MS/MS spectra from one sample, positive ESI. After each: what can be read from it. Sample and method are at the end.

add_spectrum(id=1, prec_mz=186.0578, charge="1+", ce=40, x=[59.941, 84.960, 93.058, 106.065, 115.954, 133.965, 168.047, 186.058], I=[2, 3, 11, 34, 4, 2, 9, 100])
Mass differences fit H2O to 168.047. Ion formula probably C8H12NO2S+. The call may need more than this one scan. Estimated probability 0.65. It comes off at 895 s.

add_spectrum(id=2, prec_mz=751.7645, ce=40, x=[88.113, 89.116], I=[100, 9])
Small ions: 88.113 C5H14N+. Tentative formulas, best first: C48H99N2O3+ 0.39. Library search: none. The spectrum may be mixed. It comes off at 895 s.

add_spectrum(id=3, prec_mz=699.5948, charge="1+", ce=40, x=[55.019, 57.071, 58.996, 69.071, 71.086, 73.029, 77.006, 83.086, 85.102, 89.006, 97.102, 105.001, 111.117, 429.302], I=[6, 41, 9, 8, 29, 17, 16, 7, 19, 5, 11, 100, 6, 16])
Ion C42H83O5S+, likely [M+H]+ of C42H82O5S; structure open. Estimated probability 0.71. It comes off at 896 s.
Chance of each structure for C42H82O5S [M+H]+: octadecyl 3-(3-octadecoxy-3-oxopropyl)sulfinylpropanoate, CCCCCCCCCCCCCCCCCCOC(=O)CCS(=O)CCC(=O)OCCCCCCCCCCCCCCCCCC: 0.26; other: 0.74

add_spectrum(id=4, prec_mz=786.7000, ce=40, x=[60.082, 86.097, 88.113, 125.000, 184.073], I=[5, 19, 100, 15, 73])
Small ions: 88.113 C5H14N+, 86.097 C5H12N+, 60.082 C3H10N+. No confident formula. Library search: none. It comes off at 897 s.

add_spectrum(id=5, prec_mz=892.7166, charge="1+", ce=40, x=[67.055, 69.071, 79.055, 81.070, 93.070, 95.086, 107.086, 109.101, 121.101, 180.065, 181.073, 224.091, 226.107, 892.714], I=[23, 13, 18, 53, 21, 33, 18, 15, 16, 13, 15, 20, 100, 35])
Small ions: 95.086 C7H11+, 81.070 C6H9+, 67.055 C5H7+. No confident formula. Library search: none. It comes off at 897 s.

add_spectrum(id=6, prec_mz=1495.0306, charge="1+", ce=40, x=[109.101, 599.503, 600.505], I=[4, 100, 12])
Ion formula probably C83H148NO17P2+. The selected precursor is its M+2 isotope peak. It comes off at 899 s.

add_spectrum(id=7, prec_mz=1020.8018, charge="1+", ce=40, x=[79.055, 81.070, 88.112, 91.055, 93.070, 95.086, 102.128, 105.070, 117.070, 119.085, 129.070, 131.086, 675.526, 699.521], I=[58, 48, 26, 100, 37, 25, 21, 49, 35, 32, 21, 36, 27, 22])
Ion formula probably C67H106NO6+. Estimated probability 0.86. It comes off at 906 s.

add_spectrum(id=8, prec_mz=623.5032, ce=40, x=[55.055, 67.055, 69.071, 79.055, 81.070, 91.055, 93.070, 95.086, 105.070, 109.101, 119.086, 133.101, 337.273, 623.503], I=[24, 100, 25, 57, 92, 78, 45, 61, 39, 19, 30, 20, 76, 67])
Ion formula probably C41H67O4+. It comes off at 911 s.

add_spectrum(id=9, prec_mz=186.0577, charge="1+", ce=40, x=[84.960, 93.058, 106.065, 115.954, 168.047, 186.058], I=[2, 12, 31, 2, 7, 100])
Mass differences fit H2O to 168.047. Ion formula probably C8H12NO2S+. The call may need more than this one scan. Estimated probability 0.62. It comes off at 912 s.

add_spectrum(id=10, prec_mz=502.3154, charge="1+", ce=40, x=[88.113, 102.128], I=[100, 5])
Small ions: 88.113 C5H14N+. Tentative formulas, best first: C29H44NO6+ 0.77. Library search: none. It comes off at 913 s.

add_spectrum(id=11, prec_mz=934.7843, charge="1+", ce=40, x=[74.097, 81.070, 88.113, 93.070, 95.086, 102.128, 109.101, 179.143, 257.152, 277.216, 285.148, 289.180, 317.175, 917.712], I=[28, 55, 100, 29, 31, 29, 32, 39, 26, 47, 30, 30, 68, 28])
Ion formula probably C60H104NO6+. Estimated probability 0.83. It comes off at 916 s.

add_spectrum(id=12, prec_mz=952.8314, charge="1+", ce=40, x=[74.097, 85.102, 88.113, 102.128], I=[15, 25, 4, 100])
Ion formula probably C61H110NO6+. Estimated probability 0.69. It comes off at 918 s.

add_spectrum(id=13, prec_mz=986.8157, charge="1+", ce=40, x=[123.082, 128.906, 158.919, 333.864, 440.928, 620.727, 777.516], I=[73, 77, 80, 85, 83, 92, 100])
Ion formula probably C64H108NO6+. Some main peaks are unassigned, so the spectrum may be mixed. It comes off at 922 s.

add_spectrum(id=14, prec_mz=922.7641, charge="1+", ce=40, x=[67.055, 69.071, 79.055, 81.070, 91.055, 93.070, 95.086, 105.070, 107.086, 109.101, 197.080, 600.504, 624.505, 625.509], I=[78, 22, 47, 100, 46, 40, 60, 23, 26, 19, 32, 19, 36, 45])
Small ions: 95.086 C7H11+, 81.070 C6H9+, 67.055 C5H7+. No confident formula. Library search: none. It comes off at 924 s.

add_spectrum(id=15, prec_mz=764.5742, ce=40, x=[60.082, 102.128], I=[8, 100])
Small ions: 102.128 C6H16N+, 60.082 C3H10N+. No confident formula. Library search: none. It comes off at 927 s.

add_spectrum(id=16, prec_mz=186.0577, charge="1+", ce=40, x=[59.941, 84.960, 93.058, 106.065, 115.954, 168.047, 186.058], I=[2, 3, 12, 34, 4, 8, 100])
Mass differences fit H2O to 168.047. Ion formula probably C8H12NO2S+. The call may need more than this one scan. Estimated probability 0.64. It comes off at 929 s.

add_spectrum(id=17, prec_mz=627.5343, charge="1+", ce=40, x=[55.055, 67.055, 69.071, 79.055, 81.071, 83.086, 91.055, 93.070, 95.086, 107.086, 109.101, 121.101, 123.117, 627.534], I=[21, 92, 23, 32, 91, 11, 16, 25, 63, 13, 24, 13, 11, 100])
Ion C41H71O4+, likely [M+H-H2O]+ of C41H72O5; structure open. Class: Glycerolipids. Estimated probability 0.87. It comes off at 930 s.

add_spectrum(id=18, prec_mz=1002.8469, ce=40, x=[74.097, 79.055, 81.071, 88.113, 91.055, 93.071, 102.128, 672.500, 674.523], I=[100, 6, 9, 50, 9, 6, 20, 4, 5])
Ion formula probably C65H112NO6+. Estimated probability 0.83. It comes off at 931 s.

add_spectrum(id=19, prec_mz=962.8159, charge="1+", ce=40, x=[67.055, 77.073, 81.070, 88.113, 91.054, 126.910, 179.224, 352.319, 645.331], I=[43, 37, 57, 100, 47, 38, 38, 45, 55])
Ion formula probably C62H108NO6+. Class: Glycerolipids. Estimated probability 0.81. It comes off at 937 s.

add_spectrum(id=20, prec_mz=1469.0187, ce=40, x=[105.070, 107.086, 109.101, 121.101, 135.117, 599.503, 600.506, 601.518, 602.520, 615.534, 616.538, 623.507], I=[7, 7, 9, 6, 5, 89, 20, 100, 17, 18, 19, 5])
Ion formula probably C81H148NO17P2+. Another ion of the same compound would help confirm this. Some main peaks are unassigned, so the spectrum may be mixed. It comes off at 937 s.

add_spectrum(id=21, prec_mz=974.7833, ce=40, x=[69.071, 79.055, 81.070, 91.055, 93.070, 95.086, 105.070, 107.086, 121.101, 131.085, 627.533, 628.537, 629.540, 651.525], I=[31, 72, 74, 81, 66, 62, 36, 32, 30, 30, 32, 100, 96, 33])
Small ions: 91.055 C7H7+, 81.070 C6H9+, 79.055 C6H7+. No confident formula. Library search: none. The spectrum may be mixed. It comes off at 942 s.

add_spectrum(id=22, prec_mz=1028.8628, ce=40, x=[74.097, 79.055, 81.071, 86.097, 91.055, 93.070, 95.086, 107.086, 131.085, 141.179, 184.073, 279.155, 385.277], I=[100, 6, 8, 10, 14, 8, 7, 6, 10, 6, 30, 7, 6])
Ion formula probably C67H114NO6+. Class: Glycerolipids. Estimated probability 0.79. It comes off at 944 s.

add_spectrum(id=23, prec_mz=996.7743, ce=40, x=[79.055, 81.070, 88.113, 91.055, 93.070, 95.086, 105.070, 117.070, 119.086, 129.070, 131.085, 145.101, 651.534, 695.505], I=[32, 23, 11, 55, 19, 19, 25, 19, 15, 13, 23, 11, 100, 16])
Small ions: 105.070 C8H9+, 91.055 C7H7+, 79.055 C6H7+. No confident formula. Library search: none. The spectrum may be mixed. It comes off at 945 s.

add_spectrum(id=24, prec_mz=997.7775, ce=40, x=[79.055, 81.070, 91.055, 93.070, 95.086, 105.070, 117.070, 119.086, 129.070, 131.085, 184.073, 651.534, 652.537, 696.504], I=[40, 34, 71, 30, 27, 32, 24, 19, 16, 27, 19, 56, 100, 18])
Small ions: 91.055 C7H7+, 81.070 C6H9+, 79.055 C6H7+. No confident formula. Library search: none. The spectrum may be mixed. It comes off at 945 s.

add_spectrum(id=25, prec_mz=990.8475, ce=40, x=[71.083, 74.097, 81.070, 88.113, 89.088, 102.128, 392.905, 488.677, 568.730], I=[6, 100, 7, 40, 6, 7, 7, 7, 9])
Ion formula probably C64H112NO6+. Class: Glycerolipids. Estimated probability 0.86. It comes off at 947 s.

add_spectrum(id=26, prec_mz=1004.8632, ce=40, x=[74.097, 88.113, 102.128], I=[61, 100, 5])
Ion formula probably C65H114NO6+. Estimated probability 0.82. It comes off at 947 s.

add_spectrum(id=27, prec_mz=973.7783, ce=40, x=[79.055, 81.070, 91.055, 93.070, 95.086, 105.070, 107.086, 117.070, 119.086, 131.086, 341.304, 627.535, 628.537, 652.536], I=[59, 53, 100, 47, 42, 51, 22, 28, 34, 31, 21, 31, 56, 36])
Small ions: 91.055 C7H7+, 81.070 C6H9+, 79.055 C6H7+. No confident formula. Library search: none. The spectrum may be mixed. It comes off at 949 s.

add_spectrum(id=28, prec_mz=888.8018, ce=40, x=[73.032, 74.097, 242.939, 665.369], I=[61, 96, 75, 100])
Ion formula probably C56H106NO6+. Some main peaks are unassigned, so the spectrum may be mixed. It comes off at 949 s.

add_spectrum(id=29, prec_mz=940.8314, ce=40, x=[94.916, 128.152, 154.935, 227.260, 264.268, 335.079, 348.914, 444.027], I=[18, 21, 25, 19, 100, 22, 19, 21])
Ion formula probably C60H110NO6+. It comes off at 951 s.

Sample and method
Species: Mus musculus
Mass spectrometer: Thermo Q Exactive Plus Orbitrap
Time: 3 days post-surgery
Treatment: transverse aortic constriction
Method: positive ion mode, reversed phase C18
Material: heart
Genotype: Fgf21 floxed control (wild type)
Run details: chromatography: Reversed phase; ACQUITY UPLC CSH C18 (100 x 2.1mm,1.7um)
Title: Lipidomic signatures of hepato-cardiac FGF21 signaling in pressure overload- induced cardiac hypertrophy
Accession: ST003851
